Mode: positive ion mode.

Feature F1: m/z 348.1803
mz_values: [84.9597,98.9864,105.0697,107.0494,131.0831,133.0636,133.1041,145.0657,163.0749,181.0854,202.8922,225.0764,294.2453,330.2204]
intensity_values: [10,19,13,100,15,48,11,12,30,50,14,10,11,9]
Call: [M+NH4]+ of C19H22O5; best candidate, uncertain: OCC(O)COc1ccc(Cc2ccc(OCC3CO3)cc2)cc1. Confidence 0.57. It comes off at 270 s.
Peaks: m/z 105.0697 C8H9+; m/z 107.0494 C7H7O+; m/z 133.0636 C9H9O+; m/z 145.0657 C10H9O+; m/z 163.0749 C10H11O2+; m/z 181.0854 C10H13O3+; m/z 225.0764 C11H13O5+
Candidates for C19H22O5 [M+NH4]+, with the chance of each: OCC(O)COc1ccc(Cc2ccc(OCC3CO3)cc2)cc1 0.57; none of these 0.43

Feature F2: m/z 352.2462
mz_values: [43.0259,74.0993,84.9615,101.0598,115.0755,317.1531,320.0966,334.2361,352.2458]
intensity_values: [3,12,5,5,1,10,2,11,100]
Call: Ion formula probably C18H35NNaO4+. Another ion of the same compound would help confirm this. It comes off at 271 s.

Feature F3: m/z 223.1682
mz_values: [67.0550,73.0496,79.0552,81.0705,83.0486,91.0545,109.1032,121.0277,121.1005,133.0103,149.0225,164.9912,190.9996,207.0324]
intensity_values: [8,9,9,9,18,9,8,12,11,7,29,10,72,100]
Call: Likely formula C14H22O2 ([M+H]+, ion C14H23O2+). Some main peaks are unassigned, so the spectrum may be mixed. It comes off at 271 s.

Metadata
Source given for the study: unidentified soil organisms
Instrument: TripleTOF 5600
Study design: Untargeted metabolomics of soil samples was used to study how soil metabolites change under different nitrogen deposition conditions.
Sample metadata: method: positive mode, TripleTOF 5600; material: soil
Dataset: Nitrogen deposition soil samples
Tags: untargeted soil metabolomics
